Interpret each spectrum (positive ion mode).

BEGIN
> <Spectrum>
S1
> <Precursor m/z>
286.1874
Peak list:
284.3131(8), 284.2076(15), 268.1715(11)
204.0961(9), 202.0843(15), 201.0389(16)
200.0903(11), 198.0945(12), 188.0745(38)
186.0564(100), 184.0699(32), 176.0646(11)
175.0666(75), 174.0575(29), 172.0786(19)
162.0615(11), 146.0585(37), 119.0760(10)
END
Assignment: Likely calcium adduct ion: CaC17H28N+. This scan alone may not settle the call. Estimated probability 0.66. Retention 456 s.

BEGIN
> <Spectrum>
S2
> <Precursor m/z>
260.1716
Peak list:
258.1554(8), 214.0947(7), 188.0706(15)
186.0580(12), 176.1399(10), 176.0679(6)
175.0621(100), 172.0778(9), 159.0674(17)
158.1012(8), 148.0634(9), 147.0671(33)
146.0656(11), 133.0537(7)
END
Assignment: Likely calcium adduct ion: CaC15H26N+. This scan alone may not settle the call. Estimated probability 0.62. Retention 458 s.

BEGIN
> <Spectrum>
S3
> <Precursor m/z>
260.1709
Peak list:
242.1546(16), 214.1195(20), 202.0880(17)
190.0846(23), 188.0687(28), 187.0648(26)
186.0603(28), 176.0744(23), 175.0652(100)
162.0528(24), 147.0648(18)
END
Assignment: Likely calcium adduct ion: CaC15H26N+. This scan alone may not settle the call. Estimated probability 0.79. Retention 466 s.

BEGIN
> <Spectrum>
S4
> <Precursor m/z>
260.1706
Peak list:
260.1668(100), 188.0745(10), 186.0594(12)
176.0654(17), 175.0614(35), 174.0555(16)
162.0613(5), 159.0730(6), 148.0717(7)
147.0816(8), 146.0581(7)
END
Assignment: Likely calcium adduct ion: CaC15H26N+. This scan alone may not settle the call. Estimated probability 0.69. Retention 468 s.

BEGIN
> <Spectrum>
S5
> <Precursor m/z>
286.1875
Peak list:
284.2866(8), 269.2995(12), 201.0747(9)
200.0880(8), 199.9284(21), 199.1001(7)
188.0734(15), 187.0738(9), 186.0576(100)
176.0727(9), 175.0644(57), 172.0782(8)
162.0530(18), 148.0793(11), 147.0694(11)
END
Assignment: Likely calcium adduct ion: CaC17H28N+. This scan alone may not settle the call. Estimated probability 0.66. Retention 470 s.

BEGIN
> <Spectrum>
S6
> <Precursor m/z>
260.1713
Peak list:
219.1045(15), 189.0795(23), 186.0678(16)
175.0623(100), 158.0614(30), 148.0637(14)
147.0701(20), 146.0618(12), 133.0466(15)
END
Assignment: Likely calcium adduct ion: CaC15H26N+. This scan alone may not settle the call. Estimated probability 0.64. Retention 475 s.

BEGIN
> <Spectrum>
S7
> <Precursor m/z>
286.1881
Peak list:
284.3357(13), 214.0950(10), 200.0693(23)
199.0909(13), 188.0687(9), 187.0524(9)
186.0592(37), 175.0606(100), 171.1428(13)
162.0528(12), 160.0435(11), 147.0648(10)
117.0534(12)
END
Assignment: Likely calcium adduct ion: CaC17H28N+. This scan alone may not settle the call. Estimated probability 0.52. Retention 477 s.

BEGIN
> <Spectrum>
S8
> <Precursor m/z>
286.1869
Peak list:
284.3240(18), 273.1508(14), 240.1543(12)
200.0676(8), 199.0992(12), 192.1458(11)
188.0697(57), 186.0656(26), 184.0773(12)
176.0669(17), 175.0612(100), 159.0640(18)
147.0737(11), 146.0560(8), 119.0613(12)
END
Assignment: Likely calcium adduct ion: CaC17H28N+. This scan alone may not settle the call. Estimated probability 0.67. Retention 479 s.

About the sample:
Organism or sample type: Pseudomonas aeruginosa
MS platform: microTOF LC
Preparation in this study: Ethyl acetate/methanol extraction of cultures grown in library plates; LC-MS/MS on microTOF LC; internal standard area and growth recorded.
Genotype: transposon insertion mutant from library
Extract: ethyl acetate/methanol
Strain: PA14
Study: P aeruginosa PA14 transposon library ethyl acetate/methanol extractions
